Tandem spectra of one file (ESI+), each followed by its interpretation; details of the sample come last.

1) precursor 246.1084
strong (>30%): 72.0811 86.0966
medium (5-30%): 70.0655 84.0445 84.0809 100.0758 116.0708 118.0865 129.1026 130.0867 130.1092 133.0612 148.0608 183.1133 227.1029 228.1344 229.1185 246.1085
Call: Composition C9H16N3O5+; not identified further. A better scan would help confirm this. Retention time: 0.3 min.
Peak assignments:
70.0655: C4H8N+
72.0811: C4H10N+
84.0445: C4H6NO+
84.0809: C5H10N+
86.0966: C5H12N+
100.0758: C5H10NO+
116.0708: C5H10NO2+
118.0865: C5H12NO2+
129.1026: C6H13N2O+
130.0867: C6H12NO2+
133.0612: C4H9N2O3+
148.0608: C5H10NO4+ loss of C4H6N2O
246.1085: C9H16N3O5+ precursor

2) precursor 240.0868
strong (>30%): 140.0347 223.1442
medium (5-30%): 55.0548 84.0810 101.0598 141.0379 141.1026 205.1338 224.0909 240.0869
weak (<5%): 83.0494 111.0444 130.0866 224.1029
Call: C11H14NO5+; most likely C11H13NO5 as [M+H]+. No structure assigned. Retention time: 0.4 min.
Peak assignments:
55.0548: C4H7+
83.0494: C5H7O+
84.0810: C5H10N+
101.0598: C5H9O2+
111.0444: C6H7O2+
140.0347: C6H6NO3+
240.0869: C11H14NO5+ precursor

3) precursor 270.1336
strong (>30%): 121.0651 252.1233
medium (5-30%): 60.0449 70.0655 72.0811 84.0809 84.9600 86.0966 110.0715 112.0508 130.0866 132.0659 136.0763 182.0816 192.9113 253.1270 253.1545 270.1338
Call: C13H20NO5+; most likely C13H19NO5 as [M+H]+. No structure assigned. Class: Phenols. A better scan would help confirm this. Retention time: 0.4 min.
Peak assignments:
60.0449: C2H6NO+
70.0655: C4H8N+
72.0811: C4H10N+
84.0809: C5H10N+
86.0966: C5H12N+
121.0651: C8H9O+
130.0866: C6H12NO2+
132.0659: C5H10NO3+
136.0763: C8H10NO+
182.0816: C9H12NO3+ loss of C4H8O2
252.1233: C13H18NO4+ loss of H2O
270.1338: C13H20NO5+ precursor

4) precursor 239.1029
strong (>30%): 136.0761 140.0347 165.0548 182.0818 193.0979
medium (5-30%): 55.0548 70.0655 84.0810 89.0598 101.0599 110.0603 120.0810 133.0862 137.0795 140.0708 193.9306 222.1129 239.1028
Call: Tentatively Gly-Tyr, NCC(=O)NC(Cc1ccc(O)cc1)C(=O)O or a related isomer (C11H14N2O4, [M+H]+). Class: Carboxylic acids and derivatives. Retention time: 0.4 min.
Peak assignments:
55.0548: C4H7+
70.0655: C4H8N+
84.0810: C5H10N+
89.0598: C4H9O2+
101.0599: C5H9O2+
110.0603: C6H8NO+
120.0810: C8H10N+
136.0761: C8H10NO+
140.0347: C6H6NO3+ loss of C5H9NO
140.0708: C7H10NO2+ loss of C4H5NO2
165.0548: C9H9O3+ loss of C2H6N2O
182.0818: C9H12NO3+ loss of C2H3NO
193.0979: C10H13N2O2+ loss of CH2O2
239.1028: C11H15N2O4+ precursor
Possible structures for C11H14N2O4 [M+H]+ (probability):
0.63 Gly-Tyr, NCC(=O)NC(Cc1ccc(O)cc1)C(=O)O
0.37 not listed

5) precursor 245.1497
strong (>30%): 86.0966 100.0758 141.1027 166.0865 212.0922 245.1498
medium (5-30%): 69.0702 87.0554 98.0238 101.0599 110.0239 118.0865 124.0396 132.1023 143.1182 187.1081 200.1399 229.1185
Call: Composition C11H21N2O4+; not identified further. Class: Carboxylic acids and derivatives. Retention time: 0.5 min.
Peak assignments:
69.0702: C5H9+
86.0966: C5H12N+
87.0554: C3H7N2O+
98.0238: C4H4NO2+
100.0758: C5H10NO+
101.0599: C5H9O2+
110.0239: C5H4NO2+
118.0865: C5H12NO2+
124.0396: C6H6NO2+
132.1023: C6H14NO2+
141.1027: C7H13N2O+
143.1182: C7H15N2O+
166.0865: C9H12NO2+ loss of C2H9NO2
187.1081: C8H15N2O3+ loss of C3H6O
229.1185: C10H17N2O4+ loss of CH4
245.1498: C11H21N2O4+ precursor

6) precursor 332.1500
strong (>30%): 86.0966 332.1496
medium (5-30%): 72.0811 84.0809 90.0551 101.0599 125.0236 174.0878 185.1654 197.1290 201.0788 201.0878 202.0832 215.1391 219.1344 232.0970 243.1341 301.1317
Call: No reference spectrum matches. No confident formula. Small ions: 174.0878 C6H12N3O3+, 125.0236 C6H5O3+, 101.0599 C5H9O2+, 90.0551 C3H8NO2+, 86.0966 C5H12N+, 84.0809 C5H10N+, 72.0811 C4H10N+. Often a marker: 86.0966 (leucine or isoleucine immonium); isomers are possible. Retention time: 0.6 min.

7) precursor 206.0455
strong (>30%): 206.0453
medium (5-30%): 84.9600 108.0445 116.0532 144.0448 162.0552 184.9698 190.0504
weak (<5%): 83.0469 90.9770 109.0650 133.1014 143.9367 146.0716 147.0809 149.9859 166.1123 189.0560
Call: Composition C10H8NO4+; not identified further. A better scan would help confirm this. Retention time: 0.7 min.

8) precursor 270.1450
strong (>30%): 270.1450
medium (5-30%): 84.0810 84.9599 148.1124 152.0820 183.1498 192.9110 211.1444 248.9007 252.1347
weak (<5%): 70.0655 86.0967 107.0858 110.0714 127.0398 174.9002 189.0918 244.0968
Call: Ion formula probably C12H20N3O4+. A better scan would help confirm this. Retention time: 0.7 min.
Peak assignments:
70.0655: C4H8N+
84.0810: C5H10N+
86.0967: C5H12N+
107.0858: C8H11+
110.0714: C5H8N3+
127.0398: C6H7O3+
148.1124: C10H14N+
152.0820: C7H10N3O+
183.1498: C10H19N2O+ loss of C2HNO3
211.1444: C11H19N2O2+ loss of CHNO2
252.1347: C12H18N3O3+ loss of H2O
270.1450: C12H20N3O4+ precursor

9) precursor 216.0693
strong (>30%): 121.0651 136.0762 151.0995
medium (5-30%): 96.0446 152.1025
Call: C9H14NO3S+; most likely C9H13NO3S as [M+H]+. No structure assigned. Retention time: 0.8 min.
Peak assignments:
96.0446: C5H6NO+
121.0651: C8H9O+ loss of CH5NO2S
136.0762: C8H10NO+ loss of CH4O2S
151.0995: C9H13NO+•
Possible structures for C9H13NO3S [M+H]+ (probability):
0.10 (4-methoxy-3,5-dimethyl-2-pyridinyl)methanesulfinic acid, COc1c(C)cnc(CS(=O)O)c1C
0.90 not listed

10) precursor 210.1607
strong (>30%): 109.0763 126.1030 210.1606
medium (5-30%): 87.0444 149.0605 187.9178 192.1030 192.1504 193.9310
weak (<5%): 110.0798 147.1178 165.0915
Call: C11H20N3O+; most likely C11H19N3O as [M+H]+. No structure assigned. This spectrum alone may not be enough to confirm it. Retention time: 0.8 min.
Peak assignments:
109.0763: C6H9N2+
126.1030: C6H12N3+ loss of C5H8O
192.1504: C11H18N3+ loss of H2O
210.1606: C11H20N3O+ precursor

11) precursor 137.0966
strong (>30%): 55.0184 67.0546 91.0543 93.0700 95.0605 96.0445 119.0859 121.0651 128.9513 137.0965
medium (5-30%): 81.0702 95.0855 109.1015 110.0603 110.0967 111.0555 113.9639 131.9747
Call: Ion formula probably C9H13O+. May be an in-source fragment. Retention time: 1.0 min.
Peak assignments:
55.0184: C3H3O+ loss of C6H10
67.0546: C5H7+ loss of C4H6O
81.0702: C6H9+ loss of C3H4O
91.0543: C7H7+ loss of C2H6O
93.0700: C7H9+ loss of C2H4O
95.0855: C7H11+ loss of C2H2O
109.1015: C8H13+ loss of CO
119.0859: C9H11+ loss of H2O
121.0651: C8H9O+ loss of CH4
137.0965: C9H13O+ precursor

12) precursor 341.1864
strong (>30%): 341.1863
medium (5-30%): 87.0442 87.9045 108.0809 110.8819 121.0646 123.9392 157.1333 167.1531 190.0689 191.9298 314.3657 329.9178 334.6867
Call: Ion formula probably C20H25N2O3+. Retention time: 1.3 min.

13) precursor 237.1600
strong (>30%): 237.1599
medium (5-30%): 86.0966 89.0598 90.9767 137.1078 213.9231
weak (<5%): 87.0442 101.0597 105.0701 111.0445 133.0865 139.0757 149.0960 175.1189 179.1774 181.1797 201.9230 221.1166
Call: Ion formula probably C13H21N2O2+. Retention time: 2.0 min.
Peak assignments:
86.0966: C5H12N+
87.0442: C4H7O2+
101.0597: C5H9O2+
105.0701: C8H9+
111.0445: C6H7O2+
137.1078: C8H13N2+
139.0757: C8H11O2+ loss of C5H10N2
149.0960: C10H13O+ loss of C3H8N2O
237.1599: C13H21N2O2+ precursor

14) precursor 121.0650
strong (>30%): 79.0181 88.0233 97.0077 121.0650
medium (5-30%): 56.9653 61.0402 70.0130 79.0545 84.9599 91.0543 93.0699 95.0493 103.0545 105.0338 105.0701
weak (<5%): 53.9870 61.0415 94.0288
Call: Composition C8H9O+; not identified further. Retention time: 2.0 min.

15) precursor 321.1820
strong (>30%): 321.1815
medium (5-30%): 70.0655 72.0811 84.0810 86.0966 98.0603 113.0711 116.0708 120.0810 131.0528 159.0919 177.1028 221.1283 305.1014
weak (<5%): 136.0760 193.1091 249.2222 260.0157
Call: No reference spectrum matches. Candidate ion formulas, none certain: C17H25N2O4+ (69% of fragment height). Small ions: 159.0919 C10H11N2+, 136.0760 C8H10NO+, 120.0810 C8H10N+, 116.0708 C5H10NO2+, 113.0711 C5H9N2O+, 98.0603 C5H8NO+, 86.0966 C5H12N+, 84.0810 C5H10N+, 72.0811 C4H10N+, 70.0655 C4H8N+. Often a marker: 159.0919 (tryptophan immonium), 136.0760 (tyrosine immonium), 120.0810 (phenylalanine immonium); isomers are possible. Retention time: 2.3 min.

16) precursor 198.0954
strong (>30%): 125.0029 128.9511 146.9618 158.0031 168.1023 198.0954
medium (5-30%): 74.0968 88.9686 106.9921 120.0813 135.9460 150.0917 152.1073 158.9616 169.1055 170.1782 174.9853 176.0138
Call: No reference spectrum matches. No confident formula. Mass differences fit CH4S to 150.0917. Small ions: 152.1073 C9H14NO+, 150.0917 C9H12NO+, 120.0813 C8H10N+, 74.0968 C4H12N+. Often a marker: 120.0813 (phenylalanine immonium); isomers are possible. Retention time: 2.3 min.

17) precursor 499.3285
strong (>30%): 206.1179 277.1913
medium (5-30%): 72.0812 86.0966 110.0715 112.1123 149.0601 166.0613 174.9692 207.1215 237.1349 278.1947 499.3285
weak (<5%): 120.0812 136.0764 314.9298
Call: Tentatively O=C(CCc1ccccc1O)NCCCNCCCCNCCCNC(=O)CCc1ccccc1O or a related isomer (C28H42N4O4, [M+H]+). Class: Phenols. Retention time: 2.4 min.
Peak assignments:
72.0812: C4H10N+
86.0966: C5H12N+
110.0715: C5H8N3+
112.1123: C7H14N+
120.0812: C8H10N+
136.0764: C8H10NO+
149.0601: C9H9O2+
166.0613: C7H8N3O2+
206.1179: C12H16NO2+
237.1349: C11H17N4O2+
277.1913: C16H25N2O2+
499.3285: C28H43N4O4+ precursor
Possible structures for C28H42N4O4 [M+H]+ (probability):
0.41 O=C(CCc1ccccc1O)NCCCNCCCCNCCCNC(=O)CCc1ccccc1O
0.27 O=C(CCc1ccc(O)cc1)NCCCNCCCCNCCCNC(=O)CCc1ccc(O)cc1
0.32 not listed

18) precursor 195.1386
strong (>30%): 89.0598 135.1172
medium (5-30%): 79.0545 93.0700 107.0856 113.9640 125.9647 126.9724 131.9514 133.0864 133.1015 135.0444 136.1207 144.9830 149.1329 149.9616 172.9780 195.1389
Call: C12H19O2+; most likely C12H18O2 as [M+H]+. No structure assigned. Retention time: 2.6 min.
Peak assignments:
79.0545: C6H7+
93.0700: C7H9+
107.0856: C8H11+ loss of C4H8O2
133.1015: C10H13+ loss of C2H6O2
135.1172: C10H15+ loss of C2H4O2
149.1329: C11H17+ loss of CH2O2
195.1389: C12H19O2+ precursor

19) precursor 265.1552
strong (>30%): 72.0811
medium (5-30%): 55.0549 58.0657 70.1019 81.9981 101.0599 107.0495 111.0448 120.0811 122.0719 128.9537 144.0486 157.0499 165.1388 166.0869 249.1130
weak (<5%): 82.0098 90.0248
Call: Likely Valylphenylalanine, CC(C)C(N)C(=O)NC(Cc1ccccc1)C(=O)O or a close isomer (C14H20N2O3, [M+H]+). Class: Carboxylic acids and derivatives. Retention time: 2.7 min.
Peak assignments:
55.0549: C4H7+
58.0657: C3H8N+
72.0811: C4H10N+
101.0599: C5H9O2+
107.0495: C7H7O+
111.0448: C6H7O2+
120.0811: C8H10N+
165.1388: C10H17N2+
166.0869: C9H12NO2+ loss of C5H9NO
Possible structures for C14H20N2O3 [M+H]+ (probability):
0.38 Valylphenylalanine, CC(C)C(N)C(=O)NC(Cc1ccccc1)C(=O)O
0.62 not listed

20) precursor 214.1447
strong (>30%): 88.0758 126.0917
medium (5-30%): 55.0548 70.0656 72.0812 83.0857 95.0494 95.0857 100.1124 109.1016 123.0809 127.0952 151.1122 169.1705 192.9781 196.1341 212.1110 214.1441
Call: C11H20NO3+; most likely C11H19NO3 as [M+H]+. No structure assigned. A better scan would help confirm this. Retention time: 2.7 min.
Peak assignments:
55.0548: C4H7+
70.0656: C4H8N+
72.0812: C4H10N+
83.0857: C6H11+
88.0758: C4H10NO+
95.0494: C6H7O+
95.0857: C7H11+
100.1124: C6H14N+
109.1016: C8H13+
123.0809: C8H11O+ loss of C3H9NO2
126.0917: C7H12NO+ loss of C4H8O2
151.1122: C10H15O+ loss of CH5NO2
196.1341: C11H18NO2+ loss of H2O
214.1441: C11H20NO3+ precursor

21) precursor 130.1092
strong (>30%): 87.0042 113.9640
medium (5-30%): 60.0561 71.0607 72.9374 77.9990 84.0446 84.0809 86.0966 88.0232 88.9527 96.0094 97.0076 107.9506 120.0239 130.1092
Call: C4H12N5+; most likely C4H11N5 as [M+H]+. No structure assigned. Some main peaks are unassigned, so the spectrum may be mixed. Retention time: 2.7 min.

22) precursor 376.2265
strong (>30%): 86.0966 172.1157 217.1372
medium (5-30%): 56.0501 70.0656 84.0810 104.0530 120.0811 132.1023 169.1339 180.1023 218.1404 245.1317 246.1352
weak (<5%): 91.8879 143.1185 301.0703
Call: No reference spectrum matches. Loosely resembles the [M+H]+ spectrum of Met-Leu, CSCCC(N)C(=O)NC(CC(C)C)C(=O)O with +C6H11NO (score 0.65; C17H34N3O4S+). Candidate ion formulas, none certain: C17H34N3O4S+ (83% of fragment height). Small ions: 169.1339 C9H17N2O+, 132.1023 C6H14NO2+, 120.0811 C8H10N+, 86.0966 C5H12N+, 84.0810 C5H10N+, 70.0656 C4H8N+, 56.0501 C3H6N+. Often a marker: 86.0966 (leucine or isoleucine immonium); isomers are possible. Retention time: 2.8 min.

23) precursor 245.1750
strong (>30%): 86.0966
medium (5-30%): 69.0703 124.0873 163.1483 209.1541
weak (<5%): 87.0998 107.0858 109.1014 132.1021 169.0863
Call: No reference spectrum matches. No confident formula. Mass differences fit 2 H2O to 209.1541. Small ions: 124.0873 C6H10N3+, 86.0966 C5H12N+, 69.0703 C5H9+. Often a marker: 86.0966 (leucine or isoleucine immonium); isomers are possible. Retention time: 2.8 min.

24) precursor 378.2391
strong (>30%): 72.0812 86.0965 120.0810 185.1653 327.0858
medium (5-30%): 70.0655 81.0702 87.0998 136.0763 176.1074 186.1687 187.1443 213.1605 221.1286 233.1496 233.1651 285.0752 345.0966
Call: Tentatively Val-Ile-Phe, CCC(C)C(NC(=O)C(N)C(C)C)C(=O)NC(Cc1ccccc1)C(=O)O or a related isomer (C20H31N3O4, [M+H]+). Class: Polypeptides. Retention time: 2.8 min.
Peak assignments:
70.0655: C4H8N+
72.0812: C4H10N+
81.0702: C6H9+
86.0965: C5H12N+
120.0810: C8H10N+
136.0763: C8H10NO+
176.1074: C11H14NO+
185.1653: C10H21N2O+
187.1443: C9H19N2O2+
213.1605: C11H21N2O2+
221.1286: C12H17N2O2+
233.1496: C10H21N2O4+
233.1651: C14H21N2O+
Possible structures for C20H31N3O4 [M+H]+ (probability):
0.19 Val-Leu-Phe, CC(C)CC(NC(=O)C(N)C(C)C)C(=O)NC(Cc1ccccc1)C(=O)O
0.08 Val-Ile-Phe, CCC(C)C(NC(=O)C(N)C(C)C)C(=O)NC(Cc1ccccc1)C(=O)O
0.73 not listed

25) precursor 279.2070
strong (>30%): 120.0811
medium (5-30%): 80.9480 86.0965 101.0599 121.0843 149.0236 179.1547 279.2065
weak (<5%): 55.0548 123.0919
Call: Ion formula probably C16H27N2O2+. Retention time: 3.0 min.
Peak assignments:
55.0548: C4H7+
86.0965: C5H12N+
101.0599: C5H9O2+
120.0811: C8H10N+
123.0919: C7H11N2+
179.1547: C11H19N2+
279.2065: C16H27N2O2+ precursor

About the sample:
Species: Homo sapiens
Mass spectrometer: Q Exactive
Preparation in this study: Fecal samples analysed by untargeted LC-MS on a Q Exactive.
Material: feces
Clinical group: inflammatory bowel disease
Dataset: IBD Stool Samples Metabolomics
Keywords: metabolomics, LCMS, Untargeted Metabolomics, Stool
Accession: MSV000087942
